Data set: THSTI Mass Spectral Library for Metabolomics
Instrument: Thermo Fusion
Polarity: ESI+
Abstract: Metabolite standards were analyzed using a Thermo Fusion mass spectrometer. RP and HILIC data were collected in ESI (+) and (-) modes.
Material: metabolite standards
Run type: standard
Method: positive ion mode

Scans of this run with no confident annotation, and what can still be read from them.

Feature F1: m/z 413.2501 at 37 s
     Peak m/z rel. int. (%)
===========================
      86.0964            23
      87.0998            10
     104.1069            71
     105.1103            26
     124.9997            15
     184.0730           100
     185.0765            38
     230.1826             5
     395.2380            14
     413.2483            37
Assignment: C18H39NO7P+; most likely C18H38NO7P as [M+H]+. No structure assigned. What was isolated is the M+1 isotope of that ion.

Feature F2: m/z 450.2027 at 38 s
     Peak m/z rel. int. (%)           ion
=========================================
      86.0964            19     C5H12N+
     104.1069           100    C5H14NO+
     112.8956             5
     114.8926             3
     162.9553             4   C2H5KO4P+
     288.0858             3
     391.1274            42 C15H29KO7P+
     450.2008            27 C18H38KNO7P+ precursor
Assignment: Tentative composition C18H38KNO7P+. Another ion of the same compound would help confirm this.

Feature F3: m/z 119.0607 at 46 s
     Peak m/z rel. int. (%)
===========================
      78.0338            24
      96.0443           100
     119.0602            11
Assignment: Composition C7H7N2+; not identified further. A better scan would help confirm this. Much of the strong signal is not assigned to this ion.

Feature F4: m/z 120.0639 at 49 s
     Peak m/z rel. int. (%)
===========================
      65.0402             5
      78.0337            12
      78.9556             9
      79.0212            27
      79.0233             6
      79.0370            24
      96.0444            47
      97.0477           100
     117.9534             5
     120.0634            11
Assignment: Tentative composition C7H7N2+. What was isolated is the M+1 isotope of that ion.

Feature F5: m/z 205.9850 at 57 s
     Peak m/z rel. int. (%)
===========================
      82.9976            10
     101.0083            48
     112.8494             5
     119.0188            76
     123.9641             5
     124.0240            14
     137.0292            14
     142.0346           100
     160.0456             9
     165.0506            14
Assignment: Composition C7H5KNO4+; not identified further. Another ion of the same compound would help confirm this. Much of the strong signal is not assigned to this ion.

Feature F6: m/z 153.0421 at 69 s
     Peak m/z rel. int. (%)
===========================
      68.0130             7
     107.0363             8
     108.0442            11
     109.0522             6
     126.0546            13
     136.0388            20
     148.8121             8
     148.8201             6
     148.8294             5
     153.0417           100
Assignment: Neutral losses: CO2 to 109.0522, CH2O2 to 107.0363. Fragments with one fitting formula: 136.0388 C7H6NO2+, 108.0442 C6H6NO+, 68.0130 C3H2NO+. Formula: undetermined. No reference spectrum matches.

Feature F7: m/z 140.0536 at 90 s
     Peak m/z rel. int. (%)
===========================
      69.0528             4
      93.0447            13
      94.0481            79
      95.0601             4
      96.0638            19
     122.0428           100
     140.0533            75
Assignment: Composition C6H7N2O2+; not identified further. What was isolated is the M+1 isotope of that ion.

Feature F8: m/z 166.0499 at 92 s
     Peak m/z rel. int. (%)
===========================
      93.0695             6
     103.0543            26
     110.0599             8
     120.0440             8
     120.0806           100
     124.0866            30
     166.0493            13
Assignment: Composition C8H8NO3+; not identified further. Much of the strong signal is not assigned to this ion.

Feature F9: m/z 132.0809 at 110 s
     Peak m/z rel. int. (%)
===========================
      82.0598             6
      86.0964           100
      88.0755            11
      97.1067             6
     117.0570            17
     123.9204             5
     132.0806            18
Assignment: Tentative composition C9H10N+. Much of the strong signal is not assigned to this ion.

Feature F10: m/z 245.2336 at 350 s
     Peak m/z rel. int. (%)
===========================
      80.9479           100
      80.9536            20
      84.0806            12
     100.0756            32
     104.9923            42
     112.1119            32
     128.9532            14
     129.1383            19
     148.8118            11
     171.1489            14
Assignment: Tentative composition C12H29N4O+. Much of the strong signal is not assigned to this ion.

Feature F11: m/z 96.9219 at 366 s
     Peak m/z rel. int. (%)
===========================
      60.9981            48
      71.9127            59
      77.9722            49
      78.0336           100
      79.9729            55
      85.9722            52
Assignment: Reads as inorganic or metal-containing ion.

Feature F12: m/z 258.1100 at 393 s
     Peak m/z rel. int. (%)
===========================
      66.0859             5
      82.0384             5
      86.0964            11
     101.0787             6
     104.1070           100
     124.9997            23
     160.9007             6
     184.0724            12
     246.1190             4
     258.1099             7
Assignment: Fragments with one fitting formula: 104.1070 C5H14NO+, 86.0964 C5H12N+. Ranked ion formulas (unconfirmed): C8H21NO6P+ 0.29. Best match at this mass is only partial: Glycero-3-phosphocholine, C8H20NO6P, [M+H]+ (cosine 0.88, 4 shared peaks).

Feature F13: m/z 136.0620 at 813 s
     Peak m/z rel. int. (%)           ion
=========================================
      89.0680             4
     119.0352            24     C5H3N4+
     136.0617           100 C5H6N5+ precursor
Assignment: Composition C5H6N5+; not identified further. A better scan would help confirm this.
